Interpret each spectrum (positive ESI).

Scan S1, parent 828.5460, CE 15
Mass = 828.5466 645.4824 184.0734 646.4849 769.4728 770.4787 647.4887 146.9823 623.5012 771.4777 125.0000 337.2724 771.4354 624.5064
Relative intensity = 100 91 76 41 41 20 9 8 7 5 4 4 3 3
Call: A weak lead: PC 38:6, C46H80NO8P, [M+Na]+. Eluted at 15.4 min.

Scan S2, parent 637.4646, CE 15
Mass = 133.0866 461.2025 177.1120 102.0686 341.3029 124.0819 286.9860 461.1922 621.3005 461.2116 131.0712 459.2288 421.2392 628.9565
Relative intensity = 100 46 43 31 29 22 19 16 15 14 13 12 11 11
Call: Small ions: 131.0712 C6H11O3+. Eluted at 15.5 min.

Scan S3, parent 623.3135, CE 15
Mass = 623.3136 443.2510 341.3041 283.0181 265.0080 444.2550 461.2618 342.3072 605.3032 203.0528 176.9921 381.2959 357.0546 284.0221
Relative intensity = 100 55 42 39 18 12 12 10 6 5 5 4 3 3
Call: Composition C27H53NaO12P+; not identified further. Class: Glycerophospholipids. Eluted at 15.5 min.

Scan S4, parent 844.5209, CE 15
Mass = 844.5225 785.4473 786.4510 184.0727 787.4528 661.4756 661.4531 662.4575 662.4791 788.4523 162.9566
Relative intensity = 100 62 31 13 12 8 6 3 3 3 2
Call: Composition C46H80KNO8P+; not identified further. This ion alone may not settle the call. Eluted at 15.5 min.

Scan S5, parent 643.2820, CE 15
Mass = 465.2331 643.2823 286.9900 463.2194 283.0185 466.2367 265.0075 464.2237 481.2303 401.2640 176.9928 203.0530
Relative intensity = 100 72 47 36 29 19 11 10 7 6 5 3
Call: Composition C29H49NaO12P+; not identified further. Eluted at 15.5 min.

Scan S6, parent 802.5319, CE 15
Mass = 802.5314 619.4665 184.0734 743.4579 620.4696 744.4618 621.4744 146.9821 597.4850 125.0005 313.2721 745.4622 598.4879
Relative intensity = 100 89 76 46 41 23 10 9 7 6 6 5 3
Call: Composition C44H78NNaO8P+; not identified further. Class: Glycerophospholipids. Eluted at 15.6 min.

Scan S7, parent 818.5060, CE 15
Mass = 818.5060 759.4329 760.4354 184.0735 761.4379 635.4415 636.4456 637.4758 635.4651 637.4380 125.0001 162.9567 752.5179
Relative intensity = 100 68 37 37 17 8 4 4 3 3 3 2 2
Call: Likely the lipid PC 36:5 (C44H78NO8P, [M+K]+). This ion alone may not settle the call. Eluted at 15.6 min.

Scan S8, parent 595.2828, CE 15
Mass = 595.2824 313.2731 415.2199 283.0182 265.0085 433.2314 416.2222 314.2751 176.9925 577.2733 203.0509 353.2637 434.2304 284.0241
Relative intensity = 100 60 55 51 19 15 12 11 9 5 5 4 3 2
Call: Likely the lipid LPI 16:0 (C25H49O12P, [M+Na]+). Eluted at 15.6 min.

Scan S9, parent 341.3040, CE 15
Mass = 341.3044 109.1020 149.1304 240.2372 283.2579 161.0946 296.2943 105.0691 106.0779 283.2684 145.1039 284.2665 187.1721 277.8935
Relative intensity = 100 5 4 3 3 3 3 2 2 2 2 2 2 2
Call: Ion formula probably C21H41O3+. Eluted at 15.6 min.

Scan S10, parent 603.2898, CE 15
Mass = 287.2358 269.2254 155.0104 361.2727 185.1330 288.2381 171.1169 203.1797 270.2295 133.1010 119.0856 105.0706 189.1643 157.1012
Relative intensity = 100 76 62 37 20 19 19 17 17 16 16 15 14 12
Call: Ion formula probably C29H48O11P+. Eluted at 15.6 min.

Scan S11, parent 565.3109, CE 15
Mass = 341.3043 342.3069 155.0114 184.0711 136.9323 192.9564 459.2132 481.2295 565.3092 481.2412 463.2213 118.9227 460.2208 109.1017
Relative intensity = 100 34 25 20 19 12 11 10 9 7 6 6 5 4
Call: Likely the lipid LPI 18:0 (C27H53O12P, [M+H-2H2O]+). This ion alone may not settle the call. Eluted at 15.7 min.

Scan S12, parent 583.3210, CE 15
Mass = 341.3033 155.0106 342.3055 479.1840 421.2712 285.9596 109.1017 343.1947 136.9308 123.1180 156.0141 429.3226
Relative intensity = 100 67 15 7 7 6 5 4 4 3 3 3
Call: Composition C27H52O11P+; not identified further. Eluted at 15.7 min.

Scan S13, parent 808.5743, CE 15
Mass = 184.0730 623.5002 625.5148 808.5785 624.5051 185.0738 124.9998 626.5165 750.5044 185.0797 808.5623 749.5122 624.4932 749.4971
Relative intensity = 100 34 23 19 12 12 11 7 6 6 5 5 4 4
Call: Likely the lipid PC 38:6 (C46H80NO8P, [M+H]+). What was isolated is the M+2 isotope of that ion. Eluted at 15.7 min.

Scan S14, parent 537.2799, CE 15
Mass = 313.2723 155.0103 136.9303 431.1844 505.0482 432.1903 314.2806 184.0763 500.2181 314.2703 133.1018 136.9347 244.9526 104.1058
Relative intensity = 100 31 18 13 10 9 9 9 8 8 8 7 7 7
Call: Likely the lipid LPI 16:0 (C25H49O12P, [M+H-2H2O]+). Eluted at 15.8 min.

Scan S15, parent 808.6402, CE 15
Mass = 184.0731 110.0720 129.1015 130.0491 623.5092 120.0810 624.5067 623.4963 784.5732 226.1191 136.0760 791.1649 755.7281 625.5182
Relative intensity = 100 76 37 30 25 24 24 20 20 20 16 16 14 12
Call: Likely multiply charged ion. This ion alone may not settle the call. The spectrum may be mixed. Eluted at 15.9 min.

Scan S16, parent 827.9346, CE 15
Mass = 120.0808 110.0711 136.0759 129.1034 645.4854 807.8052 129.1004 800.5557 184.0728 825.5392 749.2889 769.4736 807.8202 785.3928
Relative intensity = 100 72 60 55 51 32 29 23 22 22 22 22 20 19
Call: Small ions: 129.1034 C6H13N2O+, 120.0808 C8H10N+, 110.0711 C5H8N3+. Commonly read as 120.0808 (phenylalanine immonium), 110.0711 (histidine immonium), though other structures fit. The spectrum may be mixed. Eluted at 15.9 min.

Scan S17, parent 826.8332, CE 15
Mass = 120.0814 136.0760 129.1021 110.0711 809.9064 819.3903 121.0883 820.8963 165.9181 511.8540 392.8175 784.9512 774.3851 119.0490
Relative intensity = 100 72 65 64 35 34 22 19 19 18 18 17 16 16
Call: Small ions: 120.0814 C8H10N+, 110.0711 C5H8N3+. Commonly read as 120.0814 (phenylalanine immonium), 110.0711 (histidine immonium), though other structures fit. The spectrum may be mixed. Eluted at 15.9 min.

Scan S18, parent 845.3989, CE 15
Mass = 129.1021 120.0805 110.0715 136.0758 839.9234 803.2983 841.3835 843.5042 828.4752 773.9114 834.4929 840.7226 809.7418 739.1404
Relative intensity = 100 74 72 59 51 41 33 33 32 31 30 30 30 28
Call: Small ions: 120.0805 C8H10N+. Commonly read as 120.0805 (phenylalanine immonium), though other structures fit. The spectrum may be mixed. Eluted at 15.9 min.

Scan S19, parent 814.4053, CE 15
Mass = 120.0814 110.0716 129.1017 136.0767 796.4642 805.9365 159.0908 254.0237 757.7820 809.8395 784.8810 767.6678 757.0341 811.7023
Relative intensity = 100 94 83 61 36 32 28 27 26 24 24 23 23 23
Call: Small ions: 136.0767 C8H10NO+, 120.0814 C8H10N+. Commonly read as 136.0767 (tyrosine immonium), 120.0814 (phenylalanine immonium), though other structures fit. The spectrum may be mixed. Eluted at 15.9 min.

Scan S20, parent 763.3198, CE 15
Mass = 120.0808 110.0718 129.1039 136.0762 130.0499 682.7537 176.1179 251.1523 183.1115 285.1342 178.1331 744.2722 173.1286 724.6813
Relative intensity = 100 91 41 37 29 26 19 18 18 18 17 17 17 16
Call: Small ions: 130.0499 C5H8NO3+, 120.0808 C8H10N+. Commonly read as 120.0808 (phenylalanine immonium), though other structures fit. The spectrum may be mixed. Eluted at 15.9 min.

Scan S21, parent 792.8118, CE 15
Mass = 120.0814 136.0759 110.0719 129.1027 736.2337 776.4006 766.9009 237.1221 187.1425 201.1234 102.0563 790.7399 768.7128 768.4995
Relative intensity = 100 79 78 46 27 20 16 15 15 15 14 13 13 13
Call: Small ions: 120.0814 C8H10N+, 102.0563 C4H8NO2+. Commonly read as 120.0814 (phenylalanine immonium), though other structures fit. The spectrum may be mixed. Eluted at 16.0 min.

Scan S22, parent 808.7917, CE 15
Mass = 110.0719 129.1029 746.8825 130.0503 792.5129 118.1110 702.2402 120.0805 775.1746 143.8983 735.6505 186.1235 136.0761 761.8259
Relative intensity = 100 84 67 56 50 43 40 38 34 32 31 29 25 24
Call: Small ions: 130.0503 C5H8NO3+, 120.0805 C8H10N+. Commonly read as 120.0805 (phenylalanine immonium), though other structures fit. The spectrum may be mixed. Eluted at 16.0 min.

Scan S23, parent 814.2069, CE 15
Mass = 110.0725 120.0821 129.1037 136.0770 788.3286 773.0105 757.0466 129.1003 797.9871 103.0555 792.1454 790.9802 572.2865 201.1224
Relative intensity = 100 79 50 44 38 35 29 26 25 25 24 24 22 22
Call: Small ions: 136.0770 C8H10NO+, 129.1037 C6H13N2O+, 120.0821 C8H10N+, 103.0555 C8H7+. Commonly read as 136.0770 (tyrosine immonium), 120.0821 (phenylalanine immonium), though other structures fit. The spectrum may be mixed. Eluted at 16.0 min.

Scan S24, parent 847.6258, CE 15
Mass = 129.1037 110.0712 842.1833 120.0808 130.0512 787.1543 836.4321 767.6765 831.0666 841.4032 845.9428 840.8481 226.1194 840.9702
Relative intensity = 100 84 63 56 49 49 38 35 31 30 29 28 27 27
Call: Mass differences fit SO3 to 767.6765. Small ions: 129.1037 C6H13N2O+, 120.0808 C8H10N+. Commonly read as 120.0808 (phenylalanine immonium), though other structures fit. The spectrum may be mixed. Eluted at 16.0 min.

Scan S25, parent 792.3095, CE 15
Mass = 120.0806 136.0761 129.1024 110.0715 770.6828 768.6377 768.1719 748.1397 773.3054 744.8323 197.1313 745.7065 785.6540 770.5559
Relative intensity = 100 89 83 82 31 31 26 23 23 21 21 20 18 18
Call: Small ions: 120.0806 C8H10N+. Commonly read as 120.0806 (phenylalanine immonium), though other structures fit. The spectrum may be mixed. Eluted at 16.0 min.

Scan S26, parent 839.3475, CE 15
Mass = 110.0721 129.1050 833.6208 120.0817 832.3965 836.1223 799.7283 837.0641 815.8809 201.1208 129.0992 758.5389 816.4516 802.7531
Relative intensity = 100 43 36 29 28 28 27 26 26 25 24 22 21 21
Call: Small ions: 120.0817 C8H10N+. Commonly read as 120.0817 (phenylalanine immonium), though other structures fit. The spectrum may be mixed. Eluted at 16.0 min.

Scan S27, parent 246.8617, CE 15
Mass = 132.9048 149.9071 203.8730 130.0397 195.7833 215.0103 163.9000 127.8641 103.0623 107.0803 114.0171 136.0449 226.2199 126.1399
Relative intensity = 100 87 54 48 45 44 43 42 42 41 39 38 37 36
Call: Not annotated. Eluted at 16.1 min.

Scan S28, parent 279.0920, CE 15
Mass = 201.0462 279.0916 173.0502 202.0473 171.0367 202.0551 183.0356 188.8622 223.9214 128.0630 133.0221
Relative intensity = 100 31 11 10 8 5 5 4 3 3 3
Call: [M+H]+ of C18H15OP; best candidate, uncertain: Triphenylphosphine oxide, O=P(c1ccccc1)(c1ccccc1)c1ccccc1. Class: Benzene and substituted derivatives. This scan alone may not settle the call. The spectrum may be mixed. Eluted at 16.2 min.
Chance of each structure for C18H15OP [M+H]+: Triphenylphosphine oxide, O=P(c1ccccc1)(c1ccccc1)c1ccccc1, p=54%; 5-phenyl-8,9-dihydrobenzo[b]phosphindole 5-oxide, O=P1(c2ccccc2)C2=C(CCC=C2)c2ccccc21, p=6%; 2-diphenylphosphanylphenol, Oc1ccccc1P(c1ccccc1)c1ccccc1, p=5%; something else, p=35%

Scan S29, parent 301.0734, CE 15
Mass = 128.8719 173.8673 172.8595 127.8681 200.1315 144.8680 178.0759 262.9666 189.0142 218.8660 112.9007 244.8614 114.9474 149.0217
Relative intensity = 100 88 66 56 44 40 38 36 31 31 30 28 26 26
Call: Composition C18H15NaOP+; not identified further. This ion alone may not settle the call. Much of the strong signal is not assigned to this ion. Eluted at 16.5 min.

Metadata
Mass spectrometer: Waters SYNAPT G2-S
